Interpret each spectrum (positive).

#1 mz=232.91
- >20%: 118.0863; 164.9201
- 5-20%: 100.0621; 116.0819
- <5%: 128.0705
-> Unknown. Elutes at 2.7 min.

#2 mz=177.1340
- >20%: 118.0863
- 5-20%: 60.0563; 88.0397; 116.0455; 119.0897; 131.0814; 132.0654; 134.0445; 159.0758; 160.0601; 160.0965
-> Low-mass fragments fit 131.0814 C5H11N2O2+, 118.0863 C5H12NO2+, 88.0397 C3H6NO2+. Elutes at 2.7 min.

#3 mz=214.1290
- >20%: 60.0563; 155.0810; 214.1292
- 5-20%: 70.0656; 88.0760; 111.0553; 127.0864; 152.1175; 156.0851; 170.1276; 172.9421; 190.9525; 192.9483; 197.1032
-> Low-mass fragments fit 111.0553 C5H7N2O+. Elutes at 2.8 min.

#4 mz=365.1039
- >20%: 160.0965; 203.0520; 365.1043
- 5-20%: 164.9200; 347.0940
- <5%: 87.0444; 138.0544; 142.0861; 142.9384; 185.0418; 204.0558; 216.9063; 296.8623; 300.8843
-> Low-mass fragments fit 87.0444 C4H7O2+. Elutes at 2.8 min.

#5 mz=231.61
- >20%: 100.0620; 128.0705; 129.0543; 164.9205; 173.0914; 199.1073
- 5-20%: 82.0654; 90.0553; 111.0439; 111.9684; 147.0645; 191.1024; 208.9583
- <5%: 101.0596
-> Unassigned. Elutes at 2.8 min.

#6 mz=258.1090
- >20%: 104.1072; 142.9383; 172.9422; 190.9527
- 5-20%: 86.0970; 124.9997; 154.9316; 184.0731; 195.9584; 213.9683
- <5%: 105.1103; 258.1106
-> Low-mass fragments fit 104.1072 C5H14NO+, 86.0970 C5H12N+. Elutes at 2.8 min.

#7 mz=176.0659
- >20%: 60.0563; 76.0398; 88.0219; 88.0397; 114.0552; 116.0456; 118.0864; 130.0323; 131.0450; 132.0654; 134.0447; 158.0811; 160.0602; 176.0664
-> Low-mass fragments fit 132.0654 C5H10NO3+, 88.0397 C3H6NO2+, 76.0398 C2H6NO2+. Elutes at 2.8 min.

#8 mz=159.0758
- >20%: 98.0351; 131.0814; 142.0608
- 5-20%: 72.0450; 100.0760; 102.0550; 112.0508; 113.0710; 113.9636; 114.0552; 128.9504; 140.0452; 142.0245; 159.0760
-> Low-mass fragments fit 131.0814 C5H11N2O2+, 114.0552 C5H8NO2+, 113.0710 C5H9N2O+, 112.0508 C4H6N3O+, 102.0550 C4H8NO2+, 100.0760 C5H10NO+, 98.0351 C3H4N3O+, 72.0450 C3H6NO+. Elutes at 2.8 min.

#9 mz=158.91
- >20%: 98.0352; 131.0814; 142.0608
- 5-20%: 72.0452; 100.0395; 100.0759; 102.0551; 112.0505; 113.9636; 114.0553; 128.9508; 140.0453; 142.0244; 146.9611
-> Unassigned. Elutes at 2.8 min.

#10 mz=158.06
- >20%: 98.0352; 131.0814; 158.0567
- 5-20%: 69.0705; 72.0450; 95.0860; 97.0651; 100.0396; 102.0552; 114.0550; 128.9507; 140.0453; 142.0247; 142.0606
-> Low-mass fragments fit 95.0860 C7H11+. Elutes at 2.8 min.

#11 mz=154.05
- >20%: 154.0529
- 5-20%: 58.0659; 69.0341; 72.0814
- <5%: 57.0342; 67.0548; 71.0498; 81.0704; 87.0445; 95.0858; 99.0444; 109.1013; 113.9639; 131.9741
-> Low-mass fragments fit 99.0444 C5H7O2+, 87.0445 C4H7O2+, 71.0498 C4H7O+, 69.0341 C4H5O+, 67.0548 C5H7+, 58.0659 C3H8N+, 57.0342 C3H5O+. Elutes at 2.8 min.

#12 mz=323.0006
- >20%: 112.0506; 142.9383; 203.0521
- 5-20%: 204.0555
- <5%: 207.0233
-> Low-mass fragments fit 112.0506 C4H6N3O+. Elutes at 2.8 min.

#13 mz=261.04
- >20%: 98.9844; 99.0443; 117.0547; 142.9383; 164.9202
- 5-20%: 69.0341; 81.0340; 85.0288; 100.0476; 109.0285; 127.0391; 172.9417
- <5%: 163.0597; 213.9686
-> Low-mass fragments fit 109.0285 C6H5O2+, 81.0340 C5H5O+. Elutes at 2.8 min.

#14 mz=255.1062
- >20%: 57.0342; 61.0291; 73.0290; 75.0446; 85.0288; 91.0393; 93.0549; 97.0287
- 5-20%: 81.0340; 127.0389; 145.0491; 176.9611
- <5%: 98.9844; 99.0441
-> Low-mass fragments fit 127.0389 C6H7O3+, 97.0287 C5H5O2+, 93.0549 C3H9O3+, 91.0393 C3H7O3+, 85.0288 C4H5O2+, 81.0340 C5H5O+, 75.0446 C3H7O2+, 73.0290 C3H5O2+, 61.0291 C2H5O2+, 57.0342 C3H5O+. Elutes at 2.8 min.

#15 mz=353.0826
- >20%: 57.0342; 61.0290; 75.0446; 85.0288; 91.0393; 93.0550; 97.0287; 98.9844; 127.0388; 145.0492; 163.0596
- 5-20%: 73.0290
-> Low-mass fragments fit 97.0287 C5H5O2+, 93.0550 C3H9O3+, 91.0393 C3H7O3+, 85.0288 C4H5O2+, 75.0446 C3H7O2+, 73.0290 C3H5O2+, 61.0290 C2H5O2+, 57.0342 C3H5O+. Elutes at 2.8 min.

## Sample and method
Species: Nostoc punctiforme
Instrument: Q Exactive
Preparation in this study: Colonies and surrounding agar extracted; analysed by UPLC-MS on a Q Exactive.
Genotype: pks2 knockout
Strain: ATCC 29133 (PCC 73102)
Medium: BG110 agar (no nitrogen)
Extract: colony and surrounding agar
Dataset: Nostoc punctiforme ATCC 29133
Repository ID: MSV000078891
